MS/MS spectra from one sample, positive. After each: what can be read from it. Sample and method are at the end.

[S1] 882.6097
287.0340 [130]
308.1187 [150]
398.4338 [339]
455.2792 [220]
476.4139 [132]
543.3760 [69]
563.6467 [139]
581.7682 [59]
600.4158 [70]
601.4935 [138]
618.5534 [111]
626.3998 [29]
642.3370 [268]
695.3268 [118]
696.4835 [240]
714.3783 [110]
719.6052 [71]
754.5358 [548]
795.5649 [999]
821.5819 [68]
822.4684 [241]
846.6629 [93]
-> Best ion formula, uncertain: C45H89NO13P+. This ion alone may not settle the call. RT = 19.0 min

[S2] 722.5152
184.1007 [183]
185.0781 [57]
359.2980 [332]
364.3007 [999] = C26H38N+
598.6390 [35]
704.5853 [172]
-> Best ion formula, uncertain: C41H73NO7P+. This scan alone may not settle the call. Estimated probability 0.72. RT = 19.0 min

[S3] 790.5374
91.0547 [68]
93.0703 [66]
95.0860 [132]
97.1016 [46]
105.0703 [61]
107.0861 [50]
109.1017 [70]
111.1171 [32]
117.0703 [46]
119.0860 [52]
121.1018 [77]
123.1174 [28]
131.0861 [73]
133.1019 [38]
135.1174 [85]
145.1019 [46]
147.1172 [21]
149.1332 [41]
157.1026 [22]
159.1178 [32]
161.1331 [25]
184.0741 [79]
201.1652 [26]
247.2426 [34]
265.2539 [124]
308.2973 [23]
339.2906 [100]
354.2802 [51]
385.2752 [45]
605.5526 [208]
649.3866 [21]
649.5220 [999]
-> By mass alone: 135.1174 C10H15+, 131.0861 C10H11+, 121.1018 C9H13+, 119.0860 C9H11+, 109.1017 C8H13+, 107.0861 C8H11+, 105.0703 C8H9+, 95.0860 C7H11+, 93.0703 C7H9+, 91.0547 C7H7+. RT = 19.0 min

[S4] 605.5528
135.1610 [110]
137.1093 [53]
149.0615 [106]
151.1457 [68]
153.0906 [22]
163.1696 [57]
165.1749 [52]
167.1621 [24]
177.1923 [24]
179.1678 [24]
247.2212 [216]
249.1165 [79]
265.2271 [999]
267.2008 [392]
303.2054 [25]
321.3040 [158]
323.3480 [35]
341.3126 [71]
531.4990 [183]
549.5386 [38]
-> Best ion formula, uncertain: C39H73O4+. This scan alone may not settle the call. Much of the strong signal is not assigned to this ion. RT = 19.2 min

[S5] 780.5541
146.9826 [999] = C2H5NaO4P+
465.2405 [36]
575.5068 [420] = C37H67O4+
597.4888 [852]
721.4819 [262] = C39H71NaO8P+ (C3H9N lost)
780.5554 [100] = C42H80NNaO8P+ precursor
-> C42H80NNaO8P+; most likely C42H80NO8P as [M+Na]+. No structure assigned. Likely class: Glycerophospholipids. Estimated probability 0.83. RT = 19.2 min

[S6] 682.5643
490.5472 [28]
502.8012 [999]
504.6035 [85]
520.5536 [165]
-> Likely inorganic or metal-containing ion. Estimated probability 0.65. RT = 19.2 min

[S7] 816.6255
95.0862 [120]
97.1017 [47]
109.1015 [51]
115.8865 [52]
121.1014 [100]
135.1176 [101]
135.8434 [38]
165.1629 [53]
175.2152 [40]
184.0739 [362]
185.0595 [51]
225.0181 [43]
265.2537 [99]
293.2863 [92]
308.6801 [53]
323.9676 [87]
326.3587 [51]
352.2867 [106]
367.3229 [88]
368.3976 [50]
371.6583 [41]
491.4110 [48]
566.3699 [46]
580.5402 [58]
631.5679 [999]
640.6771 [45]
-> By mass alone: 135.1176 C10H15+, 121.1014 C9H13+, 109.1015 C8H13+, 95.0862 C7H11+. RT = 19.3 min

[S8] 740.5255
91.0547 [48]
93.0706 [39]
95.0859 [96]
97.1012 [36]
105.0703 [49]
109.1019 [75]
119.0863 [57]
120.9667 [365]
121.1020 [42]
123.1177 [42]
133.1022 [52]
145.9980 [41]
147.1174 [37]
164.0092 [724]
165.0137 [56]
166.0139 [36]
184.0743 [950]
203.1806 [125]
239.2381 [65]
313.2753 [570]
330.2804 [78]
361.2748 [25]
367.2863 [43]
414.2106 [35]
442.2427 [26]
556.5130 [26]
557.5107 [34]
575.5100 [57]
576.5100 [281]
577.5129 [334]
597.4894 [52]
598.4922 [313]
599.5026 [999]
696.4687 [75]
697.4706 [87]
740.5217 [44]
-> Composition C41H75NO8P+; not identified further. RT = 19.3 min

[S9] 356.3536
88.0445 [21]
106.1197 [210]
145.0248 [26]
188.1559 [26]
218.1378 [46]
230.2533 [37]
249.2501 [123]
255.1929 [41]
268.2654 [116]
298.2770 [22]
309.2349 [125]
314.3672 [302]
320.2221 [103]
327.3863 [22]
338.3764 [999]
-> Best ion formula, uncertain: C22H46NO2+. Much of the strong signal is not assigned to this ion. RT = 19.4 min

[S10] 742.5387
146.9826 [999] = C2H5NaO4P+
184.0744 [675]
427.2246 [31]
441.2398 [21]
537.4908 [450] = C34H65O4+
559.4729 [509] = C34H64NaO4+ (C5H14NO4P lost)
683.4662 [229] = C36H69NaO8P+ (C3H9N lost)
742.5397 [100] = C39H78NNaO8P+ precursor
-> Likely the lipid PC 31:0 (C39H78NO8P, [M+Na]+). Estimated probability 0.82. RT = 19.4 min

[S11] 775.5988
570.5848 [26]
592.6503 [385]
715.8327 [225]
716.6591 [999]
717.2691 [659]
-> Best ion formula, uncertain: C42H84N2O8P+. This scan alone may not settle the call. Much of the strong signal is not assigned to this ion. RT = 19.6 min

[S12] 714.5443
146.9825 [261] = C2H5NaO4P+
509.4953 [418] = C33H65O3+
531.4775 [113] = C33H64NaO3+ (C5H14NO4P lost)
655.4707 [999] = C35H69NaO7P+ (C3H9N lost)
714.5444 [257] = C38H78NNaO7P+ precursor
-> Likely the lipid PC O-30:0 (C38H78NO7P, [M+Na]+). Estimated probability 0.89. RT = 19.7 min

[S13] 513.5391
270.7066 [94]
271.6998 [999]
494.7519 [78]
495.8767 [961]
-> Likely inorganic or metal-containing ion. Estimated probability 0.65. RT = 19.8 min

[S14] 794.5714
125.0006 [22]
146.9826 [840] = C2H5NaO4P+
184.0744 [999]
185.0779 [173]
186.0786 [41]
251.2385 [20]
264.2698 [22]
265.2523 [21]
453.2397 [23]
467.2559 [36]
589.5225 [371] = C38H69O4+
611.5043 [572]
735.4974 [152] = C40H73NaO8P+ (C3H9N lost)
-> Best ion formula, uncertain: C43H82NNaO8P+. Likely class: Glycerophospholipids. Estimated probability 0.67. RT = 19.9 min

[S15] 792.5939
184.0172 [999] = C7H7NO3P+
264.2683 [31]
480.3727 [24]
526.3719 [36]
552.3959 [105] = C32H57O5P+•
606.5492 [27]
607.5869 [101]
612.6592 [37]
651.5367 [185]
-> A weak lead: PC O-38:6, C46H82NO7P, [M+H]+. Estimated probability 0.51. RT = 20.0 min

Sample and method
Species: Homo sapiens
Acquired on: LTQ Orbitrap Velos
Study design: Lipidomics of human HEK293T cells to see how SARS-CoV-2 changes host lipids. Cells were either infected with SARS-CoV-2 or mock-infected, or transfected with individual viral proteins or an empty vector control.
Treatment: viral protein orf10 plasmid
Material: cells
Strain: HEK293T
Time: 48 h
Dataset: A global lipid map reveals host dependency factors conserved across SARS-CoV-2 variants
